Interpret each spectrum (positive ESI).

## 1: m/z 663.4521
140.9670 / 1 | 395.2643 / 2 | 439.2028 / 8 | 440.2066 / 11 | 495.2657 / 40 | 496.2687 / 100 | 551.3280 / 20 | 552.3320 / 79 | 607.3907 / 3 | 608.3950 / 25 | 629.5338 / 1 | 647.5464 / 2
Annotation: Likely Tris(2,4-di-tert-butylphenyl)phosphate, CC(C)(C)c1ccc(OP(=O)(Oc2ccc(C(C)(C)C)cc2C(C)(C)C)Oc2ccc(C(C)(C)C)cc2C(C)(C)C)c(C(C)(C)C)c1 (C42H63O4P, [M+H]+). It comes off at 1288 s.

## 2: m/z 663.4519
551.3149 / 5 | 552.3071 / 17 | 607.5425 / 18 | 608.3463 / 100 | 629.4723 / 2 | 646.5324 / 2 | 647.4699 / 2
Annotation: Composition C42H64O4P+; not identified further. This scan alone may not settle the call. Some main peaks are unassigned, so the spectrum may be mixed. It comes off at 1277 s.

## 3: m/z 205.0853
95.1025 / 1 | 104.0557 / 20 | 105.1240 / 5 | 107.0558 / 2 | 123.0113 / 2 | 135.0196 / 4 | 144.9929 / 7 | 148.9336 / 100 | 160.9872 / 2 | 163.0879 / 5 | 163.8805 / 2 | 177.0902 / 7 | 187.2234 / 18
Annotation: Best ion formula, uncertain: C12H13O3+. This scan alone may not settle the call. Some main peaks are unassigned, so the spectrum may be mixed. It comes off at 1279 s.

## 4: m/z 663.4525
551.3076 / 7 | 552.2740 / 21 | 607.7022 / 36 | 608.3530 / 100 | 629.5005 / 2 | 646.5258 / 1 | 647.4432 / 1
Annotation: Composition C42H64O4P+; not identified further. This scan alone may not settle the call. Some main peaks are unassigned, so the spectrum may be mixed. It comes off at 1260 s.

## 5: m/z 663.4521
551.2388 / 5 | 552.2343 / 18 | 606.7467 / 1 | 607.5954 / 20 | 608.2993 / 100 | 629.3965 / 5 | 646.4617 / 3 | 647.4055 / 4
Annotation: Composition C42H64O4P+; not identified further. This scan alone may not settle the call. Some main peaks are unassigned, so the spectrum may be mixed. It comes off at 1310 s.

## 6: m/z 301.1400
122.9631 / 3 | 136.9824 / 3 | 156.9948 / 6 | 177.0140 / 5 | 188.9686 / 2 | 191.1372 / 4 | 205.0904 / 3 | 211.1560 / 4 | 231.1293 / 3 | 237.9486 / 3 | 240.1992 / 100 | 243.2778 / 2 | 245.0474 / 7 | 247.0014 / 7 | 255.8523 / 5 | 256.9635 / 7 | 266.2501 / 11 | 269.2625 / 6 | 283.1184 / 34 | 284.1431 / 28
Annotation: Best ion formula, uncertain: C16H22NaO4+. Another ion of the same compound would help confirm this. It comes off at 1305 s.

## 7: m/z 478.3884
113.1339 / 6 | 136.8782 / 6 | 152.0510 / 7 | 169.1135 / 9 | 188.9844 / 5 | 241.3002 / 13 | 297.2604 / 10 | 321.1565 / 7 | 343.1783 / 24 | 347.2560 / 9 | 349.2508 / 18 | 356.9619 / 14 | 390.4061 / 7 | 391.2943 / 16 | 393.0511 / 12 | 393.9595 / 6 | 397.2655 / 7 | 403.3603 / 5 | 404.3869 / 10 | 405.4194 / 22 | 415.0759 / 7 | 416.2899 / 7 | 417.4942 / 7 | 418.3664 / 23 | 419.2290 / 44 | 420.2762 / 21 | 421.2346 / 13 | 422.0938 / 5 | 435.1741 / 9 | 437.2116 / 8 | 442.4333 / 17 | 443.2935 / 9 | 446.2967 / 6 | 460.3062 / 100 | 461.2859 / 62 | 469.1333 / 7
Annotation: Losses from the precursor: C2H4O2 to 418.3664, C2H2O3 to 404.3869. Small ions: 113.1339 C8H17+. No formula scored well. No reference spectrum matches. It comes off at 1238 s.

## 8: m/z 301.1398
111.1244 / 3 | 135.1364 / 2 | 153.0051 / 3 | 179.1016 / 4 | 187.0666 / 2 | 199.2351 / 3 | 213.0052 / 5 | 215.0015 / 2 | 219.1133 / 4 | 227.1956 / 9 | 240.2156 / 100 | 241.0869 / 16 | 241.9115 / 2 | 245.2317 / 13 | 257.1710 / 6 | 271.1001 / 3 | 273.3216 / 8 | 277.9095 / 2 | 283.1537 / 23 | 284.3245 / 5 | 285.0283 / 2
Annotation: Composition C16H22NaO4+; not identified further. Another ion of the same compound would help confirm this. It comes off at 1270 s.

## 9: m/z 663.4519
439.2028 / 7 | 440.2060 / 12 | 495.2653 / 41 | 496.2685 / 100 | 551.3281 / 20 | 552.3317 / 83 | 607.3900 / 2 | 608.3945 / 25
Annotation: Likely Tris(2,4-di-tert-butylphenyl)phosphate, CC(C)(C)c1ccc(OP(=O)(Oc2ccc(C(C)(C)C)cc2C(C)(C)C)Oc2ccc(C(C)(C)C)cc2C(C)(C)C)c(C(C)(C)C)c1 (C42H63O4P, [M+H]+). It comes off at 1267 s.

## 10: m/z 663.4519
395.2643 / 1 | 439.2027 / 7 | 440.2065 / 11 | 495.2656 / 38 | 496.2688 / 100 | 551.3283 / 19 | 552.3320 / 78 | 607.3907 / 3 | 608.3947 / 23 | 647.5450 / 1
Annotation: Likely Tris(2,4-di-tert-butylphenyl)phosphate, CC(C)(C)c1ccc(OP(=O)(Oc2ccc(C(C)(C)C)cc2C(C)(C)C)Oc2ccc(C(C)(C)C)cc2C(C)(C)C)c(C(C)(C)C)c1 (C42H63O4P, [M+H]+). It comes off at 1276 s.

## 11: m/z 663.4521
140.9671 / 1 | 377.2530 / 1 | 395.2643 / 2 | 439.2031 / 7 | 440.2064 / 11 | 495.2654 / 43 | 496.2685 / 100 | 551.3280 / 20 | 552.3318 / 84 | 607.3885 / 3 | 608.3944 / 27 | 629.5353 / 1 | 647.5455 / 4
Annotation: Likely Tris(2,4-di-tert-butylphenyl)phosphate, CC(C)(C)c1ccc(OP(=O)(Oc2ccc(C(C)(C)C)cc2C(C)(C)C)Oc2ccc(C(C)(C)C)cc2C(C)(C)C)c(C(C)(C)C)c1 (C42H63O4P, [M+H]+). It comes off at 1298 s.

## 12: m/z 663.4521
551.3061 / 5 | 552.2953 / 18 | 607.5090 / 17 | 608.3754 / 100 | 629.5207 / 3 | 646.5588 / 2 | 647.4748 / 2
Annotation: Composition C42H64O4P+; not identified further. This scan alone may not settle the call. Some main peaks are unassigned, so the spectrum may be mixed. It comes off at 1288 s.

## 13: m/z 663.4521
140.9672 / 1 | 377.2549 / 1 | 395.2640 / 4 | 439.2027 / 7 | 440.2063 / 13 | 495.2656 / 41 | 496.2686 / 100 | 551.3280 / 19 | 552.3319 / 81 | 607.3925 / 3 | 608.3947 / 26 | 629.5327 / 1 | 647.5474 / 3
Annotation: Likely Tris(2,4-di-tert-butylphenyl)phosphate, CC(C)(C)c1ccc(OP(=O)(Oc2ccc(C(C)(C)C)cc2C(C)(C)C)Oc2ccc(C(C)(C)C)cc2C(C)(C)C)c(C(C)(C)C)c1 (C42H63O4P, [M+H]+). It comes off at 1310 s.

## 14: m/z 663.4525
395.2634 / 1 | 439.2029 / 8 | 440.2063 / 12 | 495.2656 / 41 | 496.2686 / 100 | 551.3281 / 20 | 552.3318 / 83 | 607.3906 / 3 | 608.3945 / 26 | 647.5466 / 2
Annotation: Likely Tris(2,4-di-tert-butylphenyl)phosphate, CC(C)(C)c1ccc(OP(=O)(Oc2ccc(C(C)(C)C)cc2C(C)(C)C)Oc2ccc(C(C)(C)C)cc2C(C)(C)C)c(C(C)(C)C)c1 (C42H63O4P, [M+H]+). It comes off at 1259 s.

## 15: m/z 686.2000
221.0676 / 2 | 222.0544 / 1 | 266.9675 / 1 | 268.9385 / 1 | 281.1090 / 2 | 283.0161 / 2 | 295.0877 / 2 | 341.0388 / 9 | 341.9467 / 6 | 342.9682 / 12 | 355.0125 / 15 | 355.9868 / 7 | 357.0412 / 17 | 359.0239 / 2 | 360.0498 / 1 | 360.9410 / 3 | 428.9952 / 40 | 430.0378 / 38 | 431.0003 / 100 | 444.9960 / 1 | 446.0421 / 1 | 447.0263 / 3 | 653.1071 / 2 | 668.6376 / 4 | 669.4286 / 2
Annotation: Reads as siloxane background ion. This scan alone may not settle the call. It comes off at 1295 s.

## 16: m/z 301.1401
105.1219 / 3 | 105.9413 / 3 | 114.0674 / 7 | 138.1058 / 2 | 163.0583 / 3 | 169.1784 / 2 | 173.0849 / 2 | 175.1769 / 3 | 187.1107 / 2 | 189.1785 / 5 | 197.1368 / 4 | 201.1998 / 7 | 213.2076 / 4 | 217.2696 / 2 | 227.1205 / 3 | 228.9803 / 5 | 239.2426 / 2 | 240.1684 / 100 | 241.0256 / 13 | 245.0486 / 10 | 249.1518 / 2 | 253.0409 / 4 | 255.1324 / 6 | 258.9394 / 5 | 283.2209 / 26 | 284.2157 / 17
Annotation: Best ion formula, uncertain: C16H22NaO4+. This scan alone may not settle the call. It comes off at 1295 s.

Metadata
MS platform: LTQ Velos ETD
Method: LC-MS/MS lipidomics, positive mode
Run type: blank
Project: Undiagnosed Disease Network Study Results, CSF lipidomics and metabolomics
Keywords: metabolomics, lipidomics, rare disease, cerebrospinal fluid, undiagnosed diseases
